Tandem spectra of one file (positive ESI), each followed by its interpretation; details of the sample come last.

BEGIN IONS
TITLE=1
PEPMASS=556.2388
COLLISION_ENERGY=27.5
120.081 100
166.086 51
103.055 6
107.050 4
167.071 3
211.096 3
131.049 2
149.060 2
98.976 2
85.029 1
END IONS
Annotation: Small ions: 120.081 C8H10N+, 103.055 C8H7+. Commonly read as 120.081 (phenylalanine immonium), though other structures fit.

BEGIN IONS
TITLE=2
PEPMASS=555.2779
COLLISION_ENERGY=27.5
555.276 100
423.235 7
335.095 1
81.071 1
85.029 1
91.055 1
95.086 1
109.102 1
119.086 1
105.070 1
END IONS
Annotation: Formula candidates: C26H44NaO11+ (score 0.61, explains 86%). Top candidate: [M+Na]+ of C26H44O11. If C26H44NaO11+: peaks explained: 423.235 C21H36NaO7+, 335.095 C11H20NaO10+, 119.086 C9H11+, 109.102 C8H13+, 105.070 C8H9+, 95.086 C7H11+, 91.055 C7H7+, 85.029 C4H5O2+, 81.071 C6H9+. Neutral losses: C5H8O4 to 423.235.

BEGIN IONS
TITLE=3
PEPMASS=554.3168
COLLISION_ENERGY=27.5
177.164 100 C13H21+
121.101 75 C9H13+
107.086 50 C8H11+
95.086 37 C7H11+
195.175 24 C13H23O+
137.133 23 C10H17+
93.070 21 C7H9+
135.117 19 C10H15+
85.029 17 C4H5O2+
69.071 15 C5H9+
END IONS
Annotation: Tentatively CC1=C(CCC(C)OC2OC(CO)C(O)C(O)C2O)C(C)(C)CC(OC2OC(CO)C(O)C(O)C2O)C1 or a related isomer (C25H44O12, [M+NH4]+).

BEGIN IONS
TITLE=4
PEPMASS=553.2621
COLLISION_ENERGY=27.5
553.261 100 C26H42NaO11+ (precursor)
421.220 10 C21H34NaO7+
335.094 6
95.086 1 C7H11+
107.086 1 C8H11+
121.101 1 C9H13+
105.070 1 C8H9+
119.086 1 C9H11+
145.101 1 C11H13+
79.055 1 C6H7+
END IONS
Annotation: Ion formula probably C26H42NaO11+.

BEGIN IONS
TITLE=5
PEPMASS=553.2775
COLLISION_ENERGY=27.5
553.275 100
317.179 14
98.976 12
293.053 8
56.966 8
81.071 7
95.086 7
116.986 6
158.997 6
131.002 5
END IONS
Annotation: Small ions: 95.086 C7H11+.

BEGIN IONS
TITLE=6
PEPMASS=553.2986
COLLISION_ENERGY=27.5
553.298 100 C27H46NaO10+ (precursor)
331.099 2
259.080 2 C9H16NaO7+
203.053 2 C6H12NaO6+
483.221 2 C22H36NaO10+ loss of C5H10
201.037 1 C6H10NaO6+
81.071 1 C6H9+
83.011 1 C2H4NaO2+
185.042 1 C6H10NaO5+
93.070 1 C7H9+
END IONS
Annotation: Likely formula C27H46O10 ([M+Na]+, ion C27H46NaO10+).

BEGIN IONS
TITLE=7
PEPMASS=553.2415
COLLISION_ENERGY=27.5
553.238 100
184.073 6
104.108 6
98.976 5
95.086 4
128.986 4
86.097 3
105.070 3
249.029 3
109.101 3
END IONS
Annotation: Small ions: 109.101 C8H13+, 105.070 C8H9+, 104.108 C5H14NO+, 95.086 C7H11+, 86.097 C5H12N+. Commonly read as 104.108 (choline), though other structures fit.

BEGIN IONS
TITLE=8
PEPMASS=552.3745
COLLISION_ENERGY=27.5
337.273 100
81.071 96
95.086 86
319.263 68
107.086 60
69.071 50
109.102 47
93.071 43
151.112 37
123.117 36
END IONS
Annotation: Small ions: 123.117 C9H15+, 109.102 C8H13+, 107.086 C8H11+, 95.086 C7H11+, 93.071 C7H9+.

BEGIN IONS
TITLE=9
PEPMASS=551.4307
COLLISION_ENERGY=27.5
551.431 100 C33H59O6+ (precursor)
211.133 41 C12H19O3+
81.034 37 C5H5O+
193.122 36 C12H17O2+
57.071 30 C4H9+
81.071 29 C6H9+
95.086 25 C7H11+
67.055 25 C5H7+
71.086 24 C5H11+
85.029 22 C4H5O2+
END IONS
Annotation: Ion formula probably C33H59O6+.

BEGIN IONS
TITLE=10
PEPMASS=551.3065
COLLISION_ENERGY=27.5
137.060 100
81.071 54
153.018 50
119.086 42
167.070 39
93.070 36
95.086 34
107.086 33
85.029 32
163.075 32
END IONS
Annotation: Small ions: 119.086 C9H11+, 107.086 C8H11+, 95.086 C7H11+, 93.070 C7H9+, 85.029 C4H5O2+.

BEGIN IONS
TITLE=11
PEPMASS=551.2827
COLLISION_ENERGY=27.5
551.282 100 C27H44NaO10+ (precursor)
389.230 3 C21H34NaO5+
105.070 1 C8H9+
259.080 1 C9H16NaO7+
95.086 1 C7H11+
81.070 1 C6H9+
93.070 1 C7H9+
119.086 1 C9H11+
107.086 1 C8H11+
203.052 1 C6H12NaO6+
END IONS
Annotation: Ion formula probably C27H44NaO10+. The call may need more than this one scan.
Possible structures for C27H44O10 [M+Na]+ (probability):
CCC=CCC1C(=O)C=CC1CCCCCCCC(=O)OCC(O)COC1OC(CO)C(O)C(O)C1O 0.15
none of these 0.85

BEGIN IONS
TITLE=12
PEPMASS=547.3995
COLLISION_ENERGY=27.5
547.400 100 C33H55O6+ (precursor)
81.071 91 C6H9+
529.389 87 C33H53O5+ loss of H2O
67.055 84 C5H7+
95.086 65 C7H11+
267.159 51 C15H23O4+
81.034 51 C5H5O+
79.055 47 C6H7+
337.274 47 C21H37O3+
91.055 45 C7H7+
END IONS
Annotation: Ion formula probably C33H55O6+.

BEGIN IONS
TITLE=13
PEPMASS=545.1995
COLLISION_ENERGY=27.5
545.199 100 C26H34NaO11+ (precursor)
365.266 2
203.053 2 C6H12NaO6+
95.086 1 C7H11+
81.071 1 C6H9+
85.029 1 C4H5O2+
67.055 1 C5H7+
93.070 1 C7H9+
69.071 1 C5H9+
121.101 1 C9H13+
END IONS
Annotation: Ion formula probably C26H34NaO11+.

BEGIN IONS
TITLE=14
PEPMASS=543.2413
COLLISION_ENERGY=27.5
543.241 100 C24H40NaO12+ (precursor)
167.143 7 C11H19O+
83.050 7 C5H7O+
335.095 7 C11H20NaO10+
411.199 6 C19H32NaO8+
209.154 4 C13H21O2+
55.055 2 C4H7+
151.112 2 C10H15O+
83.086 2 C6H11+
107.086 2 C8H11+
END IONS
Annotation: Ion formula probably C24H40NaO12+.

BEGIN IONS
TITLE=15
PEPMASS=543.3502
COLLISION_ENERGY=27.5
86.097 100 C5H12N+
543.351 50 C25H47N6O7+ (precursor)
284.161 15 C13H22N3O4+
84.081 15 C5H10N+
260.197 10 C12H26N3O3+
147.113 10 C6H15N2O2+
143.118 9 C7H15N2O+
130.086 9 C6H12NO2+
69.071 8 C5H9+
114.055 8 C5H8NO2+
END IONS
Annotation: Ion formula probably C25H47N6O7+.

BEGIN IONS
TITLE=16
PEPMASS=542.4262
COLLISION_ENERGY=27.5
89.060 100 C4H9O2+
133.086 53 C6H13O3+
57.071 33 C4H9+
71.086 24 C5H11+
177.113 22 C8H17O4+
85.102 20 C6H13+
243.232 9 C15H31O2+
525.407 8
73.066 8 C4H9O+
97.101 6 C7H13+
END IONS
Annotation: Tentatively CCCCCCCCCCCOCCOCCOCCOCCOCCOCCOCCOCCO or a related isomer (C27H56O9, [M+NH4]+). Likely class: Organooxygen compounds.
Possible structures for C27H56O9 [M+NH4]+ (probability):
CCCCCCCCCCCOCCOCCOCCOCCOCCOCCOCCOCCO 0.42
none of these 0.58

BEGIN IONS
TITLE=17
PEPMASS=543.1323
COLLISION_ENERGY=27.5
543.132 100 C21H28NaO15+ (precursor)
381.079 15 C15H18NaO10+
363.069 2 C15H16NaO9+
70.101 2
END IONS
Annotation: Likely formula C21H28O15 ([M+Na]+, ion C21H28NaO15+).

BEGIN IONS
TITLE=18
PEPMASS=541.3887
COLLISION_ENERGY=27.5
79.055 100 C6H7+
93.070 90 C7H9+
541.390 79 C34H53O5+ (precursor)
67.055 79 C5H7+
91.055 70 C7H7+
81.071 66 C6H9+
105.070 45 C8H9+
95.086 43 C7H11+
107.086 34 C8H11+
147.117 33 C11H15+
END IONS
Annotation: Ion formula probably C34H53O5+.

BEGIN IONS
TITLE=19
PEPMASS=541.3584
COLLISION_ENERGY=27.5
171.138 100 C10H19O2+
81.071 99 C6H9+
109.102 87 C8H13+
95.086 86 C7H11+
93.070 72 C7H9+
107.086 66 C8H11+
85.065 58 C5H9O+
69.071 57 C5H9+
123.117 52 C9H15+
307.263 52
END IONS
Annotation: Ion formula probably C26H53O11+.

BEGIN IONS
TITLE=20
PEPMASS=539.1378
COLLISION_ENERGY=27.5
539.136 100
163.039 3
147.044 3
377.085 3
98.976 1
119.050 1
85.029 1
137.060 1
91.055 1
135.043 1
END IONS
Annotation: Neutral losses: C6H10O5 to 377.085. Small ions: 137.060 C8H9O2+, 85.029 C4H5O2+.

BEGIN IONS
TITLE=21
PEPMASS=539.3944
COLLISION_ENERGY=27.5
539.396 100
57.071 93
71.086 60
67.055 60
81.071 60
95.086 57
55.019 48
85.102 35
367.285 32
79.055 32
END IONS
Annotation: Small ions: 95.086 C7H11+.

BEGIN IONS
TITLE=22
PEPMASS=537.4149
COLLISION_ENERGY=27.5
519.404 100
313.274 93 C19H37O3+
79.055 74 C6H7+
93.070 73 C7H9+
67.055 69 C5H7+
81.071 67 C6H9+
91.055 60 C7H7+
57.071 59 C4H9+
95.086 56 C7H11+
281.175 55 C16H25O4+
END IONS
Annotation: Ion formula probably C32H57O6+.

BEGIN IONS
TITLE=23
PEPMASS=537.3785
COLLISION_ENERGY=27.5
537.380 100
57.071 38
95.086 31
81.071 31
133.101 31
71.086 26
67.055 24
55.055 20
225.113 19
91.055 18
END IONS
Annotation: Small ions: 133.101 C10H13+, 95.086 C7H11+, 91.055 C7H7+. Commonly read as 91.055 (benzyl or tropylium), though other structures fit.

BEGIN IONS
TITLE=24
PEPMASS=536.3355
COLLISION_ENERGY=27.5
184.073 100 C5H15NO4P+
86.097 29 C5H12N+
125.000 20 C2H6O4P+
60.082 7 C3H10N+
518.324 6 C26H49NO7P+ loss of H2O
104.107 3
71.074 3
98.985 3
299.063 3
71.006 1
END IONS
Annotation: Likely formula C26H50NO8P ([M+H]+, ion C26H51NO8P+). Likely class: Glycerophospholipids.

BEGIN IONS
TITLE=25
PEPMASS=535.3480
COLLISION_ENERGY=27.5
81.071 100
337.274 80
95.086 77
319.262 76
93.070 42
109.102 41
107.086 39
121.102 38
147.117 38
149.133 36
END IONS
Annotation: Small ions: 149.133 C11H17+, 147.117 C11H15+, 121.102 C9H13+, 109.102 C8H13+, 107.086 C8H11+, 95.086 C7H11+, 93.070 C7H9+.

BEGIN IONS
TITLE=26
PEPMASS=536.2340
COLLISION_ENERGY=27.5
195.102 100 C11H15O3+
85.029 75 C4H5O2+
154.063 46 C8H10O3+•
163.075 36 C10H11O2+
145.050 32 C6H9O4+
97.029 20 C5H5O2+
127.039 18 C6H7O3+
69.034 16 C4H5O+
107.050 11 C7H7O+
163.060 11 C6H11O5+
END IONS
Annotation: Tentatively C=CCc1cc(OC)c(OC2OC(COC3OC(CO)C(O)C(O)C3O)C(O)C(O)C2O)c(OC)c1 or a related isomer (C23H34O13, [M+NH4]+).
Possible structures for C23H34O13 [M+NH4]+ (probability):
C=CCc1cc(OC)c(OC2OC(COC3OC(CO)C(O)C(O)C3O)C(O)C(O)C2O)c(OC)c1 0.23
none of these 0.77

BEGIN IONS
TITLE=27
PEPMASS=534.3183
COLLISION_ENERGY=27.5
104.107 100 C5H14NO+
184.073 88 C5H15NO4P+
86.097 49 C5H12N+
534.325 30 C26H49NO8P+ (precursor)
125.000 27 C2H6O4P+
60.082 15 C3H10N+
71.074 7
81.070 7 C6H9+
516.310 6 C26H47NO7P+ loss of H2O
85.029 4
END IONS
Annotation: Likely the lipid PC 18:2 (C26H48NO8P, [M+H]+).

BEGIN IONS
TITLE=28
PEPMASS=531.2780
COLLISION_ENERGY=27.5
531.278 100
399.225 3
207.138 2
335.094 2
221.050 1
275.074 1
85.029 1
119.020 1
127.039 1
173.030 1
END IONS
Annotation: Small ions: 127.039 C6H7O3+, 85.029 C4H5O2+.

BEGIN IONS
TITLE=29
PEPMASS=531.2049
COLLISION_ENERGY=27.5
531.205 100 C22H36NaO13+ (precursor)
469.205 10 C21H34NaO10+ loss of CH2O3
471.184 10 C20H32NaO11+ loss of C2H4O2
387.162 6 C16H28NaO9+
347.095 6
225.111 4 C10H18NaO4+
429.173 2
287.074 2 C10H16NaO8+
285.094 2
207.100 2 C10H16NaO3+
END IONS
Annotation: Ion formula probably C22H36NaO13+.

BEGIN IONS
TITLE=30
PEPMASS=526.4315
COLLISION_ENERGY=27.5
89.060 100
57.071 66 C4H9+
133.086 62
71.086 58 C5H11+
85.102 35 C6H13+
177.112 27
327.201 19 C14H31O8+
509.406 15 C27H57O8+ loss of NH3
69.071 10 C5H9+
99.117 8 C7H15+
END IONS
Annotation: Tentatively CCCCCCCCCCCCCOCCOCCOCCOCCOCCOCCOCCO or a related isomer (C27H56O8, [M+NH4]+). Likely class: Organooxygen compounds.
Possible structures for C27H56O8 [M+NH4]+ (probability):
CCCCCCCCCCCCCOCCOCCOCCOCCOCCOCCOCCO 0.67
CC(C)CCCCCCCCCCOCCOCCOCCOCCOCCOCCOCCO 0.04
none of these 0.29

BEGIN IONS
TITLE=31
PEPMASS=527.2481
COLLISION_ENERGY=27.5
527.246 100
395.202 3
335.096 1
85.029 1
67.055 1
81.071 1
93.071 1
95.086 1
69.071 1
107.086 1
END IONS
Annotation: Small ions: 107.086 C8H11+, 95.086 C7H11+, 85.029 C4H5O2+.

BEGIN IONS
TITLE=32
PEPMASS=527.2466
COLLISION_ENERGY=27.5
527.247 100 C24H40NaO11+ (precursor)
335.095 14 C11H20NaO10+
333.080 4 C11H18NaO10+
395.204 2 C19H32NaO7+
275.074 2 C9H16NaO8+
81.071 2 C6H9+
93.070 2 C7H9+
119.086 1 C9H11+
67.055 1 C5H7+
95.086 1 C7H11+
END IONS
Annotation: Likely formula C24H40O11 ([M+Na]+, ion C24H40NaO11+).

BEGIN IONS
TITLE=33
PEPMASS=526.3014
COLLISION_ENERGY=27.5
283.154 100 C15H23O5+
491.265 27 C27H39O8+ loss of H2O + NH3
163.112 19 C11H15O+
93.070 17 C7H9+
79.055 15 C6H7+
81.071 13 C6H9+
145.101 12 C11H13+
55.055 11 C4H7+
67.055 10 C5H7+
107.086 9 C8H11+
END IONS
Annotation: Likely formula C27H40O9 ([M+NH4]+, ion C27H44NO9+).

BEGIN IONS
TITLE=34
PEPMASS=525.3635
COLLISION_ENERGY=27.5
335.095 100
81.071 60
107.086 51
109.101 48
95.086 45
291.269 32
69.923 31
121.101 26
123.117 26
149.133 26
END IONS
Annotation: Small ions: 149.133 C11H17+, 123.117 C9H15+, 121.101 C9H13+, 109.101 C8H13+, 107.086 C8H11+, 95.086 C7H11+.

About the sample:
Source given for the study: Ilex latifolia
Instrument: Q Exactive
Study: Reference metabolome of Ilex latifolia, several tissues, redundant spectra removed
